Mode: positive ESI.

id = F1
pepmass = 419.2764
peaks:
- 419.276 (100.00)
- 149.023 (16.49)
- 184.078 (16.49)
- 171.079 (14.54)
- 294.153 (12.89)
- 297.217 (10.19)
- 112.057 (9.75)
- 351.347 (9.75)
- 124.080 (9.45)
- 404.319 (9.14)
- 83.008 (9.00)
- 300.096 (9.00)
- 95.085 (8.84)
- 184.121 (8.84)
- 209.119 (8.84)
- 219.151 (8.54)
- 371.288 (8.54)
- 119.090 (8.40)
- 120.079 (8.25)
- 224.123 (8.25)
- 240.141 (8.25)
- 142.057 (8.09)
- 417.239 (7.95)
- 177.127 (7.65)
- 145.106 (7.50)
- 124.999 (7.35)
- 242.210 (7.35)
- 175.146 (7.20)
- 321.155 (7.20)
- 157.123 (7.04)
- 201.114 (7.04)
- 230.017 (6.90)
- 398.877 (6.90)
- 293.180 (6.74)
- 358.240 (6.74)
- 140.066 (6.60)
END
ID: Best ion formula, uncertain: C23H40NaO5+. Eluted at 7.6 min.

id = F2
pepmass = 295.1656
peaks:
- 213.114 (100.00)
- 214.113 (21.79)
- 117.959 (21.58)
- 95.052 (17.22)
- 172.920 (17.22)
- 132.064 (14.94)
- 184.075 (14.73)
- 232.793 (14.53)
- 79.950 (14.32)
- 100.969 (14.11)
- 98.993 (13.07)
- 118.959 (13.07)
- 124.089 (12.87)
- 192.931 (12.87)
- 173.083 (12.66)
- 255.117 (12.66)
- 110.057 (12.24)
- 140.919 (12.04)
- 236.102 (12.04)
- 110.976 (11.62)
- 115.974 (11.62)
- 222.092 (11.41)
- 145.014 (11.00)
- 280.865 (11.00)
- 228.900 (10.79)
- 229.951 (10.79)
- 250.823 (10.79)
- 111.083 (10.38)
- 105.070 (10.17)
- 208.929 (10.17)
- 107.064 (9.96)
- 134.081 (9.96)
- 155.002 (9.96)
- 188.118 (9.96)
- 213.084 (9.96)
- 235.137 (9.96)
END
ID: Fragments with one fitting formula: 134.081 C5H12NO3+, 105.070 C8H9+. Formula: undetermined. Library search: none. Eluted at 13.4 min.

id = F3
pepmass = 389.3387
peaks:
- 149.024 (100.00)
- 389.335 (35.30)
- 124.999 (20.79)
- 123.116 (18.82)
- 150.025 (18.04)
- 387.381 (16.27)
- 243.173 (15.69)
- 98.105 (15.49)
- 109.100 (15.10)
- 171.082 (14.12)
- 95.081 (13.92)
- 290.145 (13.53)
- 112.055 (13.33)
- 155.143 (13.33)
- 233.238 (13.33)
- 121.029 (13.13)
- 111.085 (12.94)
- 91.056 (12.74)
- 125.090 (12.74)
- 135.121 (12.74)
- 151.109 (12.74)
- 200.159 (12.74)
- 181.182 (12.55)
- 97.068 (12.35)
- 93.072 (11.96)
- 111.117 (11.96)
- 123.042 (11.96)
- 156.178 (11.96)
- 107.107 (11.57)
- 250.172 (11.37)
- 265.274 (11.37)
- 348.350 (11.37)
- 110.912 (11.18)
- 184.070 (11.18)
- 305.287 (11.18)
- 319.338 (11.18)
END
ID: Fragments with one fitting formula: 155.143 C10H19O+, 123.116 C9H15+, 111.117 C8H15+. Formula: undetermined. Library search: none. Eluted at 10.0 min.

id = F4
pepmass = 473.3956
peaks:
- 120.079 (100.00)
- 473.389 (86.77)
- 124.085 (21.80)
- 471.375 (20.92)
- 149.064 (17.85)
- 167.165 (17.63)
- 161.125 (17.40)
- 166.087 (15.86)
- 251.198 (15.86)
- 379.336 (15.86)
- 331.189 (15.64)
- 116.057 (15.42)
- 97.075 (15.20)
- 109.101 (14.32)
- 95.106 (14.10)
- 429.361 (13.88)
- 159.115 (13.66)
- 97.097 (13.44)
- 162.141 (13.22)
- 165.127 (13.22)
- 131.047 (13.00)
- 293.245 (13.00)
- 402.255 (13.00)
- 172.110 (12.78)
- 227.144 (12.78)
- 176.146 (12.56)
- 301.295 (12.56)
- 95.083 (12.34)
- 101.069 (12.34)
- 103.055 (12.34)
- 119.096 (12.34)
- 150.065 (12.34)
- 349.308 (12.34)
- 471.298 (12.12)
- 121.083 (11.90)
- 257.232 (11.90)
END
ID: Fragments with one fitting formula: 109.101 C8H13+, 103.055 C8H7+. Formula: undetermined. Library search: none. Eluted at 10.6 min.

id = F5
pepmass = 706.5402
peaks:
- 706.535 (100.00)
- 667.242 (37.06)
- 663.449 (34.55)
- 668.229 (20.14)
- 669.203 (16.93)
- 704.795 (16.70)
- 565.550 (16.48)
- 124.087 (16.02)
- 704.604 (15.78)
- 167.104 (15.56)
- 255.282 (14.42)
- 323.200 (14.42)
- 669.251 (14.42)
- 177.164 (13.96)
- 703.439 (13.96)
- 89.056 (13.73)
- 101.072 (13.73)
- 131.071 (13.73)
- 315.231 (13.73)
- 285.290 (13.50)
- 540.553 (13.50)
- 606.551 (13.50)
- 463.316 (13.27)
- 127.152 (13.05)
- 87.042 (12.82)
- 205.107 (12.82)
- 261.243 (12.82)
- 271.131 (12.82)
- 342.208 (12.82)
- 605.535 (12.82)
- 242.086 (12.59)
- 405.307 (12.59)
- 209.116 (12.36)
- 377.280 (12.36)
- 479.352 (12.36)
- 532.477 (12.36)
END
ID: Best ion formula, uncertain: C38H77NO8P+. This scan alone may not settle the call. Eluted at 11.6 min.

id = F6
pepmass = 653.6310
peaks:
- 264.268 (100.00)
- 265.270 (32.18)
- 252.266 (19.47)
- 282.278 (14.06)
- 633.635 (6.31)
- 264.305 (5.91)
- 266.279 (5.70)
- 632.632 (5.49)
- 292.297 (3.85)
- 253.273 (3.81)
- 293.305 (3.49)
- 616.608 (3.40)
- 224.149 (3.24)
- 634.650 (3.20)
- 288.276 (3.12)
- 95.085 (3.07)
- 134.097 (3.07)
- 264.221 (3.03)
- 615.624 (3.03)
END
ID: Best ion formula, uncertain: C41H82NO4+. What was isolated is the M+1 isotope of that ion. Estimated probability 0.63. Eluted at 13.0 min.

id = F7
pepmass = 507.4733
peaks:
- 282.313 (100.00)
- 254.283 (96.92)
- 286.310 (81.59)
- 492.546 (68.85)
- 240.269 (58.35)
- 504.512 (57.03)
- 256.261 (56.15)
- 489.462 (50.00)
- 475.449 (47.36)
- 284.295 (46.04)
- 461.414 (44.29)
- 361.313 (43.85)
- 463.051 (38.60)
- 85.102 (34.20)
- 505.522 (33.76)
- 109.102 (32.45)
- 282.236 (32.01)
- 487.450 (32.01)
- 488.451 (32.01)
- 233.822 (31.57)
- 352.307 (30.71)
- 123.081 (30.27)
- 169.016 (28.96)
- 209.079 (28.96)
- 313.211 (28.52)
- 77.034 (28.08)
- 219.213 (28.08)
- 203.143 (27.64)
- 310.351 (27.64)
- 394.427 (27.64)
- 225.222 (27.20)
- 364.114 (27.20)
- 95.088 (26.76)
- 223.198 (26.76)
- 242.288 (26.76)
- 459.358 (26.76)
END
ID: Precursor loses H2O to 489.462. Fragments with one fitting formula: 123.081 C8H11O+, 85.102 C6H13+. Formula: undetermined. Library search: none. Eluted at 12.1 min.

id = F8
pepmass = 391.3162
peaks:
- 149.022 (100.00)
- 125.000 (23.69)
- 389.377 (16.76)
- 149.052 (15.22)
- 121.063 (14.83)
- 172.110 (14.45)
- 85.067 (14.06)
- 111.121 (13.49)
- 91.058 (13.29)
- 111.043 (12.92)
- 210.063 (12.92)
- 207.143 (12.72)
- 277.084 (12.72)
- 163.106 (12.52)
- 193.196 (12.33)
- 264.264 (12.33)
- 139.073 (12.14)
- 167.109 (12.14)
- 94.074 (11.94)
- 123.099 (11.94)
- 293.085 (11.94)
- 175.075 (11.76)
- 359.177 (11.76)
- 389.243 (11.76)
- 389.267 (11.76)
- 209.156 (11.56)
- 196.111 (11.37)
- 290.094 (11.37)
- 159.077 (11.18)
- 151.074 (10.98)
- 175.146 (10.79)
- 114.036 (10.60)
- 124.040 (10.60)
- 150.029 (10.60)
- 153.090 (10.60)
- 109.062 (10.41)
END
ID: Fragments with one fitting formula: 163.106 C6H15N2O3+. Formula: undetermined. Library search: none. Eluted at 9.3 min.

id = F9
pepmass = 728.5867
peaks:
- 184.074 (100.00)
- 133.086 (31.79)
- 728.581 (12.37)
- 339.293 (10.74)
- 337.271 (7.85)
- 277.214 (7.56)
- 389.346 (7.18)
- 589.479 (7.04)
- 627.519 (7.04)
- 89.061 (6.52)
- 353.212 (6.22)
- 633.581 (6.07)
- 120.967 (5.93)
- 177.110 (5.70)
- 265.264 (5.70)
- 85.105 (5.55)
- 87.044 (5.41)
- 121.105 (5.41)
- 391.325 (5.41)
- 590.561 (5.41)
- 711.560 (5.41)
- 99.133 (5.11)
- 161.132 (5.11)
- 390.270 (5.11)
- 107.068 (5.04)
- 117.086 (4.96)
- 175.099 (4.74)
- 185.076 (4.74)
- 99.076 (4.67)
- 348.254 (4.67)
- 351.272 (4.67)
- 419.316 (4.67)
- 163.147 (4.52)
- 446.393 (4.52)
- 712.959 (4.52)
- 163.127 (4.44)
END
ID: Fragments with one fitting formula: 161.132 C12H17+, 133.086 C6H13O3+, 89.061 C4H9O2+, 87.044 C4H7O2+. Possible markers: 133.086 (polyethylene glycol unit). Formula: undetermined. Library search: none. Eluted at 10.1 min.

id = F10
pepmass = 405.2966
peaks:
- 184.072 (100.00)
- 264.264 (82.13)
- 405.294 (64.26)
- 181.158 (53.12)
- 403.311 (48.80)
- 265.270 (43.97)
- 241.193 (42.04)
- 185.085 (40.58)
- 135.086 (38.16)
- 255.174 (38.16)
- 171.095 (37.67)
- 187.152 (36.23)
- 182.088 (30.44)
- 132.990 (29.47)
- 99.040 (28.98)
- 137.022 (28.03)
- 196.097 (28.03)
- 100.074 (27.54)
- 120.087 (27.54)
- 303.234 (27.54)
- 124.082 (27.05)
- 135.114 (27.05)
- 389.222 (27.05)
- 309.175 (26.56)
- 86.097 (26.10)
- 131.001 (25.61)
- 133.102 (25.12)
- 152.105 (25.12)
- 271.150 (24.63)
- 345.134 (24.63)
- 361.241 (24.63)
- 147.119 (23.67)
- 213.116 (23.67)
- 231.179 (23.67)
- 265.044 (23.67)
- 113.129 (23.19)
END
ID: Fragments with one fitting formula: 133.102 C10H13+, 86.097 C5H12N+. Formula: undetermined. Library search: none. Eluted at 8.9 min.

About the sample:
Organism listed for the study: Pseudomonas aeruginosa group
MS platform: maXis
Study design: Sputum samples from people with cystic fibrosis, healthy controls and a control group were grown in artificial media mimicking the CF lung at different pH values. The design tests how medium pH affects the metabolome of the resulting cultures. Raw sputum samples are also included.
Sample metadata: health: cystic fibrosis; material: sputum culture in artificial CF medium; setting: pH 5
Title: WinCF pH Experiments
Accession: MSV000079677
